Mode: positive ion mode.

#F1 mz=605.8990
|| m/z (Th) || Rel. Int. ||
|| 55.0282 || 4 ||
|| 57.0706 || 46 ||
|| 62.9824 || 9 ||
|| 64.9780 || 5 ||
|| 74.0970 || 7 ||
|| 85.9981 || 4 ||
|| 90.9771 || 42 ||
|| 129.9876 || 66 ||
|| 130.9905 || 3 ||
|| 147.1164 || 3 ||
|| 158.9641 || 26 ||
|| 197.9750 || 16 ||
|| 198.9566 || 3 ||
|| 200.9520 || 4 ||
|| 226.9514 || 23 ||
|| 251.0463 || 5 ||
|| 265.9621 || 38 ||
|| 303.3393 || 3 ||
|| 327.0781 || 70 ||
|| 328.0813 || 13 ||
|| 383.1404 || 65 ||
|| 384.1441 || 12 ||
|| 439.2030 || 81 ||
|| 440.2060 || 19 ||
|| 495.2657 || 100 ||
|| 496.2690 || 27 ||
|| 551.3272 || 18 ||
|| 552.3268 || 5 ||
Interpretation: Likely inorganic or metal-containing ion. A better scan would help confirm this. Eluted at 788 s.

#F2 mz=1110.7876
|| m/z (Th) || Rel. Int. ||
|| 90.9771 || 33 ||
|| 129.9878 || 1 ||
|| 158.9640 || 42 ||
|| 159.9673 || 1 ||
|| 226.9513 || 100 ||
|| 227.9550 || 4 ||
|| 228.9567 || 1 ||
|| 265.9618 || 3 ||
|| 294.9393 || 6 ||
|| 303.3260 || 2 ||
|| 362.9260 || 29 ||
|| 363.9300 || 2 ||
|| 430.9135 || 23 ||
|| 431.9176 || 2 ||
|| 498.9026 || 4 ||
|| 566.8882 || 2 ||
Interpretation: Likely salt cluster ion: C16H12O28F6Na15+. Eluted at 771 s.

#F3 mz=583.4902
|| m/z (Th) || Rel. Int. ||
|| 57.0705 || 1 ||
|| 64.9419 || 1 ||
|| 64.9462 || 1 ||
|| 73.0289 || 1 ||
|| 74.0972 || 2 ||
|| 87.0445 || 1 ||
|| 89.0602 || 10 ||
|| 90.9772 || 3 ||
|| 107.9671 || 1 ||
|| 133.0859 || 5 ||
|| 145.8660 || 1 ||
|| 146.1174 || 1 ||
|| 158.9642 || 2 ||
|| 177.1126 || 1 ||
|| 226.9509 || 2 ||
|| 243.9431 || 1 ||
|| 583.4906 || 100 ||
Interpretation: By mass alone: 133.0859 C6H13O3+, 89.0602 C4H9O2+, 87.0445 C4H7O2+, 73.0289 C3H5O2+, 57.0705 C4H9+. Possible markers: 133.0859 (polyethylene glycol unit), 89.0602 (polyethylene glycol unit). Formula: undetermined. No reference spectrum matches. Eluted at 785 s.

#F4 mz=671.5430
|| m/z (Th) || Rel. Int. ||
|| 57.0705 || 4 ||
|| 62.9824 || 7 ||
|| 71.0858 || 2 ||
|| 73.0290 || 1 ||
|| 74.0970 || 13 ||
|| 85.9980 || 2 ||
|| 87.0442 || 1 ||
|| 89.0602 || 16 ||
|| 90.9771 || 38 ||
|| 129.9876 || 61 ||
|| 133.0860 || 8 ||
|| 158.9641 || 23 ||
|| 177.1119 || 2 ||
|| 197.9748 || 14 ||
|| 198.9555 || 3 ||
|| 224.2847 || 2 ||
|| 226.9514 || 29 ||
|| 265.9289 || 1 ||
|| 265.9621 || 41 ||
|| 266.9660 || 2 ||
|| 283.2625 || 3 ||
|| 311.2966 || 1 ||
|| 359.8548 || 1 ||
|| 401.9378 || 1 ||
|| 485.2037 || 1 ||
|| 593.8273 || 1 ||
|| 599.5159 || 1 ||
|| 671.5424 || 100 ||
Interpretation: Likely inorganic or metal-containing ion. Eluted at 766 s.

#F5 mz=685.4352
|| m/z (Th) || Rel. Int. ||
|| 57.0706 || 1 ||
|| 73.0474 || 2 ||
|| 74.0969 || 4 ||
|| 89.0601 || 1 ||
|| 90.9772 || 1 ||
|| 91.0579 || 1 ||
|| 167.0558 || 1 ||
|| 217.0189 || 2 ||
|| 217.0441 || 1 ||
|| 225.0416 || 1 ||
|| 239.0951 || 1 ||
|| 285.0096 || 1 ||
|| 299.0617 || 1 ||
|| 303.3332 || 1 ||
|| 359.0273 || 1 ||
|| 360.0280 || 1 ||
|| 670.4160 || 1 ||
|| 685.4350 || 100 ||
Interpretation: The ion is C42H63NaO4P+. This ion alone may not settle the call. Eluted at 787 s.

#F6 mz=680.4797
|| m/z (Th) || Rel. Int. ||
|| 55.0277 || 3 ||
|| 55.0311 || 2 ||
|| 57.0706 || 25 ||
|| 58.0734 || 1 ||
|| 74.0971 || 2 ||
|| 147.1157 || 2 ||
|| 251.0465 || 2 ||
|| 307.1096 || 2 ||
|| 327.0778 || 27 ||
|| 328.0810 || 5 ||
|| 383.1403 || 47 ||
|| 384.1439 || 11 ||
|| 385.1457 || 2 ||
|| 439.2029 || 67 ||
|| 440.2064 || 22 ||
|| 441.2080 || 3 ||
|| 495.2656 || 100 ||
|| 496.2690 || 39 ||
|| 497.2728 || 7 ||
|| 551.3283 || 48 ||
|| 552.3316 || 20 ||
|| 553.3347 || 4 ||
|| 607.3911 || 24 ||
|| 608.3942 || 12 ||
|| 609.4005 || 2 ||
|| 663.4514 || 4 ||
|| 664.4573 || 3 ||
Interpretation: The ion is C42H67NO4P+. Eluted at 781 s.

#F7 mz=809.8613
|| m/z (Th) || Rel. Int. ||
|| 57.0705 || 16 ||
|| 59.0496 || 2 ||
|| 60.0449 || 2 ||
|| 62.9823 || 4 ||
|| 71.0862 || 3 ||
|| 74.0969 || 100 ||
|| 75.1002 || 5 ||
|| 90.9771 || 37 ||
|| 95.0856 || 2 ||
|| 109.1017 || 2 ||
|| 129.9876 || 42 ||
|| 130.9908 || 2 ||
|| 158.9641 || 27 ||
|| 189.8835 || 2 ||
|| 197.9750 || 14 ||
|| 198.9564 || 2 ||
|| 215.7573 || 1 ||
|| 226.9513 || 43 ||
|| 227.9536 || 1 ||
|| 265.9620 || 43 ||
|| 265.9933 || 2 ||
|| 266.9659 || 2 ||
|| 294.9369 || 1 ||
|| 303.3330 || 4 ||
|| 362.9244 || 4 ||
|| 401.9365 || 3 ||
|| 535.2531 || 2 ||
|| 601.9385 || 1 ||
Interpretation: By mass alone: 74.0969 C4H12N+, 57.0705 C4H9+. Formula: undetermined. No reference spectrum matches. Eluted at 778 s.

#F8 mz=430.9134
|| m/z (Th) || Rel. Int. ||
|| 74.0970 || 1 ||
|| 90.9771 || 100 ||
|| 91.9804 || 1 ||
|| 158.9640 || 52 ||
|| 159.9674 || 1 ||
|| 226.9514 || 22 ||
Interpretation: Likely salt cluster ion: C6H6O12Na7+. Eluted at 764 s.

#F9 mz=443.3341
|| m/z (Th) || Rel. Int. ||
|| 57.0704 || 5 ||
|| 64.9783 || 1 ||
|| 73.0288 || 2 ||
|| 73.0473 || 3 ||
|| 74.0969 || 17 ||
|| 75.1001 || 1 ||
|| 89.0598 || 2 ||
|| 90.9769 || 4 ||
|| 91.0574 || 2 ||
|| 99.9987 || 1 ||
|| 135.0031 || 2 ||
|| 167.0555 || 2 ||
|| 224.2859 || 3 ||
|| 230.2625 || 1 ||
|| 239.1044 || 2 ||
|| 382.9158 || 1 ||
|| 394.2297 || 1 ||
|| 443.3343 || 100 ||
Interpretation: The ion is C23H48NaO6+. This ion alone may not settle the call. Eluted at 768 s.

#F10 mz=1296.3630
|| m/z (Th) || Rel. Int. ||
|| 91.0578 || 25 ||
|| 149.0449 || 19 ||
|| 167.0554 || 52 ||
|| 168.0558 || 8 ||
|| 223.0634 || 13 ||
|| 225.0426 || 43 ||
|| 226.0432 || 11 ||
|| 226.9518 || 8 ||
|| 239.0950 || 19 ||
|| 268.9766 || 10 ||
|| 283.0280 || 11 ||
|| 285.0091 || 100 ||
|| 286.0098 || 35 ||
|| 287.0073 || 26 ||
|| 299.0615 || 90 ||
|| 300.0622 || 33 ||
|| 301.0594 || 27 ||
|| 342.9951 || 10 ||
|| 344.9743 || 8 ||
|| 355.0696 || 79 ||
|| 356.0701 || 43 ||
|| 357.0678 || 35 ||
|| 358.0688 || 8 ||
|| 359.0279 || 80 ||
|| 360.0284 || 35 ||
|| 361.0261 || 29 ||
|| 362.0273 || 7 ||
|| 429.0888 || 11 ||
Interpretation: Likely siloxane background ion. Eluted at 775 s.

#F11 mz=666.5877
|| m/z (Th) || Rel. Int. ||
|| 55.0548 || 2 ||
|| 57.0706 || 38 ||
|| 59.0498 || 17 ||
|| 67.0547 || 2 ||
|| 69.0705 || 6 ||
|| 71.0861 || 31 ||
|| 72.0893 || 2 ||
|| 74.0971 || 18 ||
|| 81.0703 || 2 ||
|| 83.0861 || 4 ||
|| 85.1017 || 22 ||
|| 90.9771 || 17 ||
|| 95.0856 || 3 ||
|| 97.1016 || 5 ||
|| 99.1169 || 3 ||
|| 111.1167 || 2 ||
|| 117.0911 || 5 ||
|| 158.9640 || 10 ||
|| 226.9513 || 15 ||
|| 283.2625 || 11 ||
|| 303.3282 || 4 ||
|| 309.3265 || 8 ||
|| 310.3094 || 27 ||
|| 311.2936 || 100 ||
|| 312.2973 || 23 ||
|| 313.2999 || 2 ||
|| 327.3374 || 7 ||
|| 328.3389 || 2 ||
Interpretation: By mass alone: 85.1017 C6H13+, 74.0971 C4H12N+, 71.0861 C5H11+, 69.0705 C5H9+. Formula: undetermined. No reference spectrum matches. Eluted at 767 s.

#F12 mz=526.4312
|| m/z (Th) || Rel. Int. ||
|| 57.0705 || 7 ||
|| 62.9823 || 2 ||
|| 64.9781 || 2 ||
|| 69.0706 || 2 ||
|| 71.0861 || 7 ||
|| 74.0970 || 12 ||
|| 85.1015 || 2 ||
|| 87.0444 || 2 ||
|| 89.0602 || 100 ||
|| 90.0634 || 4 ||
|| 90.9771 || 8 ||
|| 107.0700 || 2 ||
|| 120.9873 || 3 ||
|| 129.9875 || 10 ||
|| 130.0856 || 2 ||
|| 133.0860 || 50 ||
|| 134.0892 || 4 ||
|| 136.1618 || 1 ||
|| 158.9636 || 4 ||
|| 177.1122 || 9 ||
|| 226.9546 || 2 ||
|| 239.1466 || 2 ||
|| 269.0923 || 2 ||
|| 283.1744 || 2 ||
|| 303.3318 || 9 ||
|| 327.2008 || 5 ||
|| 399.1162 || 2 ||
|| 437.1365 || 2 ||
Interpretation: Best ion formula, uncertain: C27H60NO8+. Eluted at 770 s.
Fragment ions: 71.0861: C5H11+ | 57.0705: C4H9+
Possible structures for C27H56O8 [M+NH4]+ (probability): CCCCCCCCCCCCCOCCOCCOCCOCCOCCOCCOCCO (24%) | CC(C)CCCCCCCCCCOCCOCCOCCOCCOCCOCCOCCO (3%) | CCCCCCCCCCCC(C)OCCOCCOCCOCCOCCOCCOCCO (in silico) (3%) | something else (70%)

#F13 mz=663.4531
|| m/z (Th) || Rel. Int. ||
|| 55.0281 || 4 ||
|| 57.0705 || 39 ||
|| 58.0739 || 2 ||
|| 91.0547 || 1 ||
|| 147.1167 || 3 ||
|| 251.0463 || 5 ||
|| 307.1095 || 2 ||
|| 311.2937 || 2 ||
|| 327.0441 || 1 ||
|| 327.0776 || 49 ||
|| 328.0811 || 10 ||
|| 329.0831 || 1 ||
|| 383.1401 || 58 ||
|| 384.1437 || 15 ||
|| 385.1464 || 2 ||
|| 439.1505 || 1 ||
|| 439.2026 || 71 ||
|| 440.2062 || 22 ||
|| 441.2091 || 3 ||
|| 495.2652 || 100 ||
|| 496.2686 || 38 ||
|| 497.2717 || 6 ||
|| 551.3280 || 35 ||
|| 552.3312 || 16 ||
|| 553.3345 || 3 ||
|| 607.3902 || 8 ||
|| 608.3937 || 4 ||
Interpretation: The ion is C42H64O4P+. Eluted at 781 s.

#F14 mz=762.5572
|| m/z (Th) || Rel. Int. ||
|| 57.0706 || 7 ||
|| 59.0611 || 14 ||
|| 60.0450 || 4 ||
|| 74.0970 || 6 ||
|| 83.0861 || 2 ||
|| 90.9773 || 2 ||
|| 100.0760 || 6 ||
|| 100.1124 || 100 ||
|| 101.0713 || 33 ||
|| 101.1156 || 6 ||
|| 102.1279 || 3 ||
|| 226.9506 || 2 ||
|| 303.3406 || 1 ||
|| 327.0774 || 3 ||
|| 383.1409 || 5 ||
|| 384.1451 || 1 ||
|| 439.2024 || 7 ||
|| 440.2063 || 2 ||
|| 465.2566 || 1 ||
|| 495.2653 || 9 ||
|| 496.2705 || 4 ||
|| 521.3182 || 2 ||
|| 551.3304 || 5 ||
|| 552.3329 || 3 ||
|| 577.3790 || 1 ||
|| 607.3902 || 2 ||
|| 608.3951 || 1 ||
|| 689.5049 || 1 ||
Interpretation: By mass alone: 101.0713 C4H9N2O+, 100.1124 C6H14N+, 100.0760 C5H10NO+, 74.0970 C4H12N+. Formula: undetermined. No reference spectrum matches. Eluted at 783 s.

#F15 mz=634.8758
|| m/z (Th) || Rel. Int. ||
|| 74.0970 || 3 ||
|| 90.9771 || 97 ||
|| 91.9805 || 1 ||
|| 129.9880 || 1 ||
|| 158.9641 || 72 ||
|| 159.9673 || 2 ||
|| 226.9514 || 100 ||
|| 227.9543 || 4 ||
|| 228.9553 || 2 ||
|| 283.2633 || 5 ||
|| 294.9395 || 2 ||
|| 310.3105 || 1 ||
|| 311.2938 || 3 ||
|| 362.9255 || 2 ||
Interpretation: Likely inorganic or metal-containing ion. Eluted at 773 s.

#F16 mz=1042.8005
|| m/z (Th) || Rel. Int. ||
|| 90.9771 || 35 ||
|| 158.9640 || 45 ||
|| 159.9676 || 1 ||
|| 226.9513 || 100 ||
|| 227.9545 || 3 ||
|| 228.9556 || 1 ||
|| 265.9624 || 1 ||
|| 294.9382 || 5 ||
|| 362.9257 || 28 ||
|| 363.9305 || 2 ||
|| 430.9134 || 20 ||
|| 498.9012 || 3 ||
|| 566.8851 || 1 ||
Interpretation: Likely salt cluster ion: C15H11O26F6Na14+. Eluted at 784 s.

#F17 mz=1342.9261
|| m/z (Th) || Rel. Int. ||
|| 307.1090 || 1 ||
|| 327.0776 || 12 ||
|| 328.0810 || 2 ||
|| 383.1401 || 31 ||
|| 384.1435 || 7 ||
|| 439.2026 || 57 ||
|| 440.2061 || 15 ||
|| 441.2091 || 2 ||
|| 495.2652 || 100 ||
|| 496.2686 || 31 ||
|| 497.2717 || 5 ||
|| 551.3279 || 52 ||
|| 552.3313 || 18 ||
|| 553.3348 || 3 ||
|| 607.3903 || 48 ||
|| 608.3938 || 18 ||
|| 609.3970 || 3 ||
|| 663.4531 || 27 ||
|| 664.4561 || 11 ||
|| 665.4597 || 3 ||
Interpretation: The ion is C84H130NO8P2+. This ion alone may not settle the call. Eluted at 784 s.

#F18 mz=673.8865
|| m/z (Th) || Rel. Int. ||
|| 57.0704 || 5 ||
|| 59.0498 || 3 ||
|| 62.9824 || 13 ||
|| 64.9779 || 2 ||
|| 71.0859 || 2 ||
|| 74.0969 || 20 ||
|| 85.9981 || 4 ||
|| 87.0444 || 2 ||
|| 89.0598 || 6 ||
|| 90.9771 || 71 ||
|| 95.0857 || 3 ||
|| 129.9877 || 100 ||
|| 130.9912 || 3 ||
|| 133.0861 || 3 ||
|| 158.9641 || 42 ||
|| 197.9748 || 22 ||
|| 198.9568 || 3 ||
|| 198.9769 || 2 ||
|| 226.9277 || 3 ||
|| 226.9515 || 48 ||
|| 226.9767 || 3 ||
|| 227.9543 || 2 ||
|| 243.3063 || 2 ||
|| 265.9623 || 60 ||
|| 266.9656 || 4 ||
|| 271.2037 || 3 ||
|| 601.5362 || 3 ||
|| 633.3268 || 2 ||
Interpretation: Likely inorganic or metal-containing ion. Eluted at 791 s.

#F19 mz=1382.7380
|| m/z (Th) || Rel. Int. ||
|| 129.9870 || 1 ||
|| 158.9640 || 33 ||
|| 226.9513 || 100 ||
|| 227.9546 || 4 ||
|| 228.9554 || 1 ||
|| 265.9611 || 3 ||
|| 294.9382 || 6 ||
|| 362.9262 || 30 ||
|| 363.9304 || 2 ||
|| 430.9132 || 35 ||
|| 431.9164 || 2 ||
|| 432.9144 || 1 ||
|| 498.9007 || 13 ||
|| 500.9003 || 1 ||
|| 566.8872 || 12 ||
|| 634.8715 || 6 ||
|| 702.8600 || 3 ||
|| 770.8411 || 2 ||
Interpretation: Likely salt cluster ion: C20O20F30Na11+. Eluted at 770 s.

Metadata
Source given for the study: environmental samples
Instrument: Q Exactive HF
Preparation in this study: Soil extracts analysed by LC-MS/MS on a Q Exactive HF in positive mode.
This injection: method: positive mode LC-MS/MS, Q Exactive HF; setting: forest; material: forest soil
Study: Tuebingen Forest Soil Meta-Metabolome
